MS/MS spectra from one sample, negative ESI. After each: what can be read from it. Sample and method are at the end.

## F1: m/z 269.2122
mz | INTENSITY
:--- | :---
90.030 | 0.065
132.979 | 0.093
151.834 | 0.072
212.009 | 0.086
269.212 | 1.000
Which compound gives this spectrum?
The ion is C16H29O3-. This scan alone may not settle the call. Retention 6.7 min. CE 25.

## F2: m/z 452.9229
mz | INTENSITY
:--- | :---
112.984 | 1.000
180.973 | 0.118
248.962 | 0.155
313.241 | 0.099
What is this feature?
Likely inorganic or metal-containing ion. Retention 6.8 min. CE 25.

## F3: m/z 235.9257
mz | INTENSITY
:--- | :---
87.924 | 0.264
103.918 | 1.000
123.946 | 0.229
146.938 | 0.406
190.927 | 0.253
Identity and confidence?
Likely inorganic or metal-containing ion. Retention 6.7 min. CE 25.

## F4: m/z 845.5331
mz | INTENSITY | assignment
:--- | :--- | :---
184.203 | 0.121 | 
214.906 | 0.125 | 
283.243 | 0.138 | C21H31-
307.265 | 1.000 | C20H35O2-
327.234 | 0.441 | 
845.522 | 0.248 | 
Which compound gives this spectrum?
Ion formula probably C48H78O10P-. Retention 6.7 min. CE 25.

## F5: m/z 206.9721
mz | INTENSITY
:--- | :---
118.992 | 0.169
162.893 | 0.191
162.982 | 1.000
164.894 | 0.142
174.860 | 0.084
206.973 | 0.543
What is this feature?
Likely inorganic or metal-containing ion. Retention 6.8 min. CE 25.

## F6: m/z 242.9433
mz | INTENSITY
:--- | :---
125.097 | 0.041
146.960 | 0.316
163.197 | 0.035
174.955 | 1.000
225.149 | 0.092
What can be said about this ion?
Likely inorganic or metal-containing ion. Retention 6.7 min. CE 25.

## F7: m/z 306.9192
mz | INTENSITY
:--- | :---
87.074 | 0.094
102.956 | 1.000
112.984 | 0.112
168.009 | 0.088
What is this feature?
Likely inorganic or metal-containing ion. Retention 6.7 min. CE 25.

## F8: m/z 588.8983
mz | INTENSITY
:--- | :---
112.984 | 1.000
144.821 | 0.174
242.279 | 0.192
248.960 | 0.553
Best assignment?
Likely inorganic or metal-containing ion. Retention 6.7 min. CE 25.

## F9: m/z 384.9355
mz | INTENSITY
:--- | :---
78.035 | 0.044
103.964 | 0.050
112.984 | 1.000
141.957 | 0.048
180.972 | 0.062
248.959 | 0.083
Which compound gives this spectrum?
Reads as salt cluster ion (C6O6F9Na2-). Retention 6.8 min. CE 25.

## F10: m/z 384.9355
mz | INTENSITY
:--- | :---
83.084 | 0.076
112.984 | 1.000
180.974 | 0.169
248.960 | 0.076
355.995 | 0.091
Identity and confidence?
Reads as salt cluster ion (C6O6F9Na2-). Retention 6.7 min. CE 25.

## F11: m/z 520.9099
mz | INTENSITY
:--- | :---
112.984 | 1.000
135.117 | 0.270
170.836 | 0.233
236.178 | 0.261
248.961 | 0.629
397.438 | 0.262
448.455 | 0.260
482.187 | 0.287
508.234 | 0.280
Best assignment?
Likely inorganic or metal-containing ion. This scan alone may not settle the call. Retention 6.7 min. CE 25.

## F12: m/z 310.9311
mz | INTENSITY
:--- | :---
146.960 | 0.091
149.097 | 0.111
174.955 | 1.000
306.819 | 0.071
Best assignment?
Likely inorganic or metal-containing ion. The spectrum may be mixed. Retention 6.8 min. CE 25.

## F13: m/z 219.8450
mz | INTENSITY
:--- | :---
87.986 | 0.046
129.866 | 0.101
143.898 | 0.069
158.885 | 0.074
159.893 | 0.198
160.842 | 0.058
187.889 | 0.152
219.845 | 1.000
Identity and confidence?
Likely inorganic or metal-containing ion. Retention 6.7 min. CE 25.

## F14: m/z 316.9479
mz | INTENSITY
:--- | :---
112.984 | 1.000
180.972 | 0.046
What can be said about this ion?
Likely inorganic or metal-containing ion. Retention 6.8 min. CE 25.

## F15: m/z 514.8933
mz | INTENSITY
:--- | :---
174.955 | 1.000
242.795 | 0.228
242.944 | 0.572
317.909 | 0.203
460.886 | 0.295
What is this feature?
Likely inorganic or metal-containing ion. Retention 6.8 min. CE 25.

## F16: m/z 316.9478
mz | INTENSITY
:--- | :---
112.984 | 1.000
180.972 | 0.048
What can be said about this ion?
Likely inorganic or metal-containing ion. Retention 6.7 min. CE 25.

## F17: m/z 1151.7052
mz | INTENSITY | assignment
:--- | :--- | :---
87.007 | 0.203 | 
290.088 | 1.000 | C11H16NO8-
585.462 | 0.174 | 
833.022 | 0.160 | 
1151.702 | 0.357 | C57H103N2O21- (precursor)
Annotation?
[M-H]- of C57H104N2O21; a weak lead is GM3 d18:1/16:0, CCCCCCCCCCCCCC=CC(O)C(COC1OC(CO)C(OC2OC(CO)C(O)C(OC3(C(=O)O)CC(O)C(NC(C)=O)C(C(O)C(O)CO)O3)C2O)C(O)C1O)NC(=O)CCCCCCCCCCCCCCC or something close to it. Likely class: Sphingolipids. Retention 6.8 min. CE 25.
Possible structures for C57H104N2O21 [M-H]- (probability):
- GM3 d18:1/16:0, CCCCCCCCCCCCCC=CC(O)C(COC1OC(CO)C(OC2OC(CO)C(O)C(OC3(C(=O)O)CC(O)C(NC(C)=O)C(C(O)C(O)CO)O3)C2O)C(O)C1O)NC(=O)CCCCCCCCCCCCCCC, p=0.40
- GM3 d20:1/14:0, CCCCCCCCCCCCCCCC=CC(O)C(COC1OC(CO)C(OC2OC(CO)C(O)C(OC3(C(=O)O)CC(O)C(NC(C)=O)C(C(O)C(O)CO)O3)C2O)C(O)C1O)NC(=O)CCCCCCCCCCCCC, p=0.14
- GM3 d18:0/16:1, CCCCCCC=CCCCCCCCC(=O)NC(COC1OC(CO)C(OC2OC(CO)C(O)C(OC3(C(=O)O)CC(O)C(NC(C)=O)C(C(O)C(O)CO)O3)C2O)C(O)C1O)C(O)CCCCCCCCCCCCCCC, p=0.10
- GM3 d20:0/14:1, CCCCC=CCCCCCCCC(=O)NC(COC1OC(CO)C(OC2OC(CO)C(O)C(OC3(C(=O)O)CC(O)C(NC(C)=O)C(C(O)C(O)CO)O3)C2O)C(O)C1O)C(O)CCCCCCCCCCCCCCCCC, p=0.08
- none of these, p=0.28

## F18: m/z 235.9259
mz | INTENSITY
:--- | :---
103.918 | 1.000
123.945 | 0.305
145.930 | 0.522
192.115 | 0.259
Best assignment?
Likely inorganic or metal-containing ion. Retention 6.9 min. CE 25.

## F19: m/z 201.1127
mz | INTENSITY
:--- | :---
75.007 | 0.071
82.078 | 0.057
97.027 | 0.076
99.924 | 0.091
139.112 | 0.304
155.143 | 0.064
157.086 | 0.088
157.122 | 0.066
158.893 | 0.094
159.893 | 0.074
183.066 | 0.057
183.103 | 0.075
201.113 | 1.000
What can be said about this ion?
Ion formula probably C10H17O4-. This scan alone may not settle the call. The spectrum may be mixed. Retention 6.8 min. CE 25.

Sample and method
Organism: Homo sapiens
Mass spectrometer: Thermo Q Exactive Orbitrap
Preparation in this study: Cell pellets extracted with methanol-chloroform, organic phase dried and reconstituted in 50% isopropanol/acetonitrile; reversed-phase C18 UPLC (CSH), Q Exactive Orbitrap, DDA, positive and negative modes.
Sample metadata: medium: DMEM with 10% fetal bovine serum; genotype: STBD1 knockdown (shSTBD1); extract: methanol-chloroform lipid extraction; material: renal cancer cells; strain: RCC4; method: negative ion mode
Data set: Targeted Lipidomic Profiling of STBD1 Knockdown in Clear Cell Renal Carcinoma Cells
